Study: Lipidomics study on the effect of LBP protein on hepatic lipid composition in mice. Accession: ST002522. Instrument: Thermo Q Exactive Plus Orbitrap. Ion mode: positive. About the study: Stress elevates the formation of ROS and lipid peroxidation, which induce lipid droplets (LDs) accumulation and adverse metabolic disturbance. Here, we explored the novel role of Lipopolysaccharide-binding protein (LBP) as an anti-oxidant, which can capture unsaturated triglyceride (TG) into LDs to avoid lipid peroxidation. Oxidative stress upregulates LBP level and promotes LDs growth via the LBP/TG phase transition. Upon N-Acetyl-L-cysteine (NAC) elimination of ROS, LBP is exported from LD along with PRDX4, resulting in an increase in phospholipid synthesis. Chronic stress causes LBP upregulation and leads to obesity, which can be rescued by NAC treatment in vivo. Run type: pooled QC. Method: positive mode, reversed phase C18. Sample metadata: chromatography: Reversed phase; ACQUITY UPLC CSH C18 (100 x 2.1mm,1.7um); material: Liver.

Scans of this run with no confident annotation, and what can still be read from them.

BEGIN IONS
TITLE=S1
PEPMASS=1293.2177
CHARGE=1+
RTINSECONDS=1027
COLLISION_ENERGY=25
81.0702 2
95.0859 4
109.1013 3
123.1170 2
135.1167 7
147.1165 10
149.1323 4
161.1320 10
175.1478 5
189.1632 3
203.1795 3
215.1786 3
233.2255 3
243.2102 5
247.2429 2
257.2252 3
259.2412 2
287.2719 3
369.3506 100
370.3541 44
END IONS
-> Low-mass fragments fit 147.1165 C11H15+, 135.1167 C10H15+.

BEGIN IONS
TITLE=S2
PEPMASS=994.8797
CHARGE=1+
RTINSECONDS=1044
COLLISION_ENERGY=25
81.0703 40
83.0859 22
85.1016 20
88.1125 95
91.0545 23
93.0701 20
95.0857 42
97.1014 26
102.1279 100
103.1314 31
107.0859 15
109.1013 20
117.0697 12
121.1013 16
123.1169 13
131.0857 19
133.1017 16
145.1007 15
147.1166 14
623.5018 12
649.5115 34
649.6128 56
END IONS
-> Best ion formula, uncertain: C64H116NO6+. (p = 0.76).
Assigned peaks: 649.6128 C42H81O4+ | 623.5018 C41H67O4+ | 147.1166 C11H15+ | 145.1007 C11H13+ | 133.1017 C10H13+ | 131.0857 C10H11+ | 123.1169 C9H15+ | 121.1013 C9H13+ | 117.0697 C9H9+ | 109.1013 C8H13+ | 107.0859 C8H11+ | 97.1014 C7H13+ | 95.0857 C7H11+ | 93.0701 C7H9+ | 91.0545 C7H7+ | 85.1016 C6H13+ | 83.0859 C6H11+ | 81.0703 C6H9+

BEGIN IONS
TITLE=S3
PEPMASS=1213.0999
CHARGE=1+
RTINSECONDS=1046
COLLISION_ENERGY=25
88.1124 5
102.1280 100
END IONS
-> Low-mass fragments fit 102.1280 C6H16N+, 88.1124 C5H14N+.

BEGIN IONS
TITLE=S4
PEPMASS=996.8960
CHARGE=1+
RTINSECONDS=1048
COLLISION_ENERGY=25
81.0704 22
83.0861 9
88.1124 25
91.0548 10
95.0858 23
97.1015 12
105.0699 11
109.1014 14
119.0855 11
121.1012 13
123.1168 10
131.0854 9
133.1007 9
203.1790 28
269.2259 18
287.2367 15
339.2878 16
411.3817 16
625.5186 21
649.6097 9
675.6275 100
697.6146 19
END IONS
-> Low-mass fragments fit 133.1007 C10H13+, 131.0854 C10H11+, 123.1168 C9H15+, 121.1012 C9H13+, 119.0855 C9H11+, 109.1014 C8H13+, 105.0699 C8H9+, 97.1015 C7H13+, 95.0858 C7H11+, 91.0548 C7H7+, 88.1124 C5H14N+, 83.0861 C6H11+, 81.0704 C6H9+.

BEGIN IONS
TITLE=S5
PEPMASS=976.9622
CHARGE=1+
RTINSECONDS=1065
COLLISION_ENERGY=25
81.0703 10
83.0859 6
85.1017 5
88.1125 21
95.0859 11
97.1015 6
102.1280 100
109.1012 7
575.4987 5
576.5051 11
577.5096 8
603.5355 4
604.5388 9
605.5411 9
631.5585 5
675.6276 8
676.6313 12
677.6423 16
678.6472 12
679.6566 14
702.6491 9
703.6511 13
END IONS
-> Best ion formula, uncertain: C63H126NO5+. This spectrum alone may not be enough to confirm it. (p = 0.71).
Assigned peaks: 109.1012 C8H13+ | 97.1015 C7H13+ | 95.0859 C7H11+ | 85.1017 C6H13+ | 83.0859 C6H11+ | 81.0703 C6H9+

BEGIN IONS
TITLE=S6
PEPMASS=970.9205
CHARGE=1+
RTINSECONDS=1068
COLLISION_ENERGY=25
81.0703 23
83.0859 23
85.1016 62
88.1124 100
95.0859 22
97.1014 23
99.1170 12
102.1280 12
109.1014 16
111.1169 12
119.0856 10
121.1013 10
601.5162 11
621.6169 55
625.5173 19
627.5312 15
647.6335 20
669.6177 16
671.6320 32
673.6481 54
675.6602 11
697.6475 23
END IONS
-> Low-mass fragments fit 121.1013 C9H13+, 119.0856 C9H11+, 111.1169 C8H15+, 109.1014 C8H13+, 102.1280 C6H16N+, 99.1170 C7H15+, 97.1014 C7H13+, 95.0859 C7H11+, 88.1124 C5H14N+, 85.1016 C6H13+, 83.0859 C6H11+, 81.0703 C6H9+.

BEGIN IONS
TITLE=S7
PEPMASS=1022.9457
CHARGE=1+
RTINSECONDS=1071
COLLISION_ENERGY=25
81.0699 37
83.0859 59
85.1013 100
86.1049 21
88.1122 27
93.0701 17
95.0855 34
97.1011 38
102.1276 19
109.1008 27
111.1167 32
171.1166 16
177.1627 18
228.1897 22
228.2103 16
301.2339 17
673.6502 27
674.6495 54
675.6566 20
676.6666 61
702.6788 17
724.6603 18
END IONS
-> Best ion formula, uncertain: C67H124NO5+. (p = 0.56).
Assigned peaks: 724.6603 C48H86NO3+ | 702.6788 C46H88NO3+ | 673.6502 C45H85O3+ | 171.1166 C13H15+ | 111.1167 C8H15+ | 109.1008 C8H13+ | 97.1011 C7H13+ | 95.0855 C7H11+ | 93.0701 C7H9+ | 85.1013 C6H13+ | 83.0859 C6H11+ | 81.0699 C6H9+

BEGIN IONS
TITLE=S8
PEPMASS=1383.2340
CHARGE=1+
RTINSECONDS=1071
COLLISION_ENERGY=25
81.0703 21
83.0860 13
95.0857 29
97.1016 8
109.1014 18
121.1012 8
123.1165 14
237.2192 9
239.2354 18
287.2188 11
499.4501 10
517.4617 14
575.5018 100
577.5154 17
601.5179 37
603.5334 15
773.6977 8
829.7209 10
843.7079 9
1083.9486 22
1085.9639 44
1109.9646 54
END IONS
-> Low-mass fragments fit 123.1165 C9H15+, 121.1012 C9H13+, 109.1014 C8H13+, 97.1016 C7H13+, 95.0857 C7H11+, 83.0860 C6H11+, 81.0703 C6H9+.

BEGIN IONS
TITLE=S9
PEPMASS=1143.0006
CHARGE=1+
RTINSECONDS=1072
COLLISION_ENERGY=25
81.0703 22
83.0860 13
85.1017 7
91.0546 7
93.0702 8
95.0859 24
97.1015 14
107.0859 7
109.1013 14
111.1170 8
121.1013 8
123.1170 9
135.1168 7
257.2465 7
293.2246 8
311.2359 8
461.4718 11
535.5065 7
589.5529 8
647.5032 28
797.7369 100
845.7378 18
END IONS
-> C75H132NO6+; most likely C75H128O6 as [M+NH4]+. No structure assigned. (p = 0.86).
Assigned peaks: 845.7378 C57H97O4+ | 797.7369 C53H97O4+ | 647.5032 C43H67O4+ | 461.4718 C32H61O+ | 135.1168 C10H15+ | 123.1170 C9H15+ | 121.1013 C9H13+ | 111.1170 C8H15+ | 109.1013 C8H13+ | 107.0859 C8H11+ | 97.1015 C7H13+ | 95.0859 C7H11+ | 93.0702 C7H9+ | 91.0546 C7H7+ | 85.1017 C6H13+ | 83.0860 C6H11+ | 81.0703 C6H9+

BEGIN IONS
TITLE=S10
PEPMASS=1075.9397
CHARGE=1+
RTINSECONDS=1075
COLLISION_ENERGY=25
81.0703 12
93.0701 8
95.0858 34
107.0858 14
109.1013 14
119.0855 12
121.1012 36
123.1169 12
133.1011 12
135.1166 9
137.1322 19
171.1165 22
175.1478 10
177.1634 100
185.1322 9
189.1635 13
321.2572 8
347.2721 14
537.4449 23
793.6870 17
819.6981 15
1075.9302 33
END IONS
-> Low-mass fragments fit 171.1165 C13H15+, 137.1322 C10H17+, 135.1166 C10H15+, 133.1011 C10H13+, 123.1169 C9H15+, 121.1012 C9H13+, 119.0855 C9H11+, 109.1013 C8H13+, 107.0858 C8H11+, 95.0858 C7H11+, 93.0701 C7H9+, 81.0703 C6H9+.

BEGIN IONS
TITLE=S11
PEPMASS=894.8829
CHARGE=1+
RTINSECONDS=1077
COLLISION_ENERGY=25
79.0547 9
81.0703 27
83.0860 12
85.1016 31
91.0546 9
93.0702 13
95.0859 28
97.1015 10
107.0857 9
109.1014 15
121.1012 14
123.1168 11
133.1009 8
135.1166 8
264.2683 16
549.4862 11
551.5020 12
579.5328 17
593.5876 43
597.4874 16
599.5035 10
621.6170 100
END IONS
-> Best ion formula, uncertain: C57H116NO5+.
Assigned peaks: 621.6170 C41H81O3+ | 593.5876 C39H77O3+ | 264.2683 C18H34N+ | 135.1166 C10H15+ | 133.1009 C10H13+ | 123.1168 C9H15+ | 121.1012 C9H13+ | 109.1014 C8H13+ | 107.0857 C8H11+ | 97.1015 C7H13+ | 95.0859 C7H11+ | 93.0702 C7H9+ | 91.0546 C7H7+ | 85.1016 C6H13+ | 83.0860 C6H11+ | 81.0703 C6H9+ | 79.0547 C6H7+

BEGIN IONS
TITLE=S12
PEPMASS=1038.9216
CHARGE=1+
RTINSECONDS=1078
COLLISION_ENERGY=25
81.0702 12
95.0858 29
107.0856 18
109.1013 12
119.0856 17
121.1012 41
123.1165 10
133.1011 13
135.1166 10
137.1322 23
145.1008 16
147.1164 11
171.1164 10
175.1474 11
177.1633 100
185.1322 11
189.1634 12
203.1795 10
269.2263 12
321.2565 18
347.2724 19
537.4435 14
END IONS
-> Best ion formula, uncertain: C65H125KNO5+. Another ion of the same compound would help confirm this. (p = 0.86).
Assigned peaks: 321.2565 C19H38KO+ | 269.2263 C20H29+ | 203.1795 C15H23+ | 189.1634 C14H21+ | 185.1322 C14H17+ | 177.1633 C13H21+ | 171.1164 C13H15+ | 147.1164 C11H15+ | 145.1008 C11H13+ | 137.1322 C10H17+ | 135.1166 C10H15+ | 133.1011 C10H13+ | 123.1165 C9H15+ | 121.1012 C9H13+ | 119.0856 C9H11+ | 109.1013 C8H13+ | 107.0856 C8H11+ | 95.0858 C7H11+ | 81.0702 C6H9+

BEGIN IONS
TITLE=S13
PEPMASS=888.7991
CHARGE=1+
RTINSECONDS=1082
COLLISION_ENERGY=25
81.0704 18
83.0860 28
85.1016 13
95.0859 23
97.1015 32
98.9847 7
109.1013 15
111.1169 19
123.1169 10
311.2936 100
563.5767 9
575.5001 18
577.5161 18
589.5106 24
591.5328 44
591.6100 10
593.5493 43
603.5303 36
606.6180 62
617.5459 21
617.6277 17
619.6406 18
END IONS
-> Composition C56H106NO6+; not identified further.

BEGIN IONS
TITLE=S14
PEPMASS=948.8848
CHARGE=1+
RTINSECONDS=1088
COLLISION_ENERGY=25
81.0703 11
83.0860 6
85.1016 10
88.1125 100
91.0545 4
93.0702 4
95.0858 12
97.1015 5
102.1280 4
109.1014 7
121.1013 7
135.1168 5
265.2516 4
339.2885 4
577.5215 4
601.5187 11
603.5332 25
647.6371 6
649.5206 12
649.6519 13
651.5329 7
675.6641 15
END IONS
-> Low-mass fragments fit 135.1168 C10H15+, 121.1013 C9H13+, 109.1014 C8H13+, 95.0858 C7H11+, 88.1125 C5H14N+, 85.1016 C6H13+, 83.0860 C6H11+, 81.0703 C6H9+. The spectrum may be mixed.

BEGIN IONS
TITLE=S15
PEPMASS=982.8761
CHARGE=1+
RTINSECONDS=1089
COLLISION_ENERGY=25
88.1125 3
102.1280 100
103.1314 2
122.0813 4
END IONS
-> Best ion formula, uncertain: C61H117NNaO6+. Another ion of the same compound would help confirm this. (p = 0.85).
Assigned peaks: 102.1280 C6H16N+
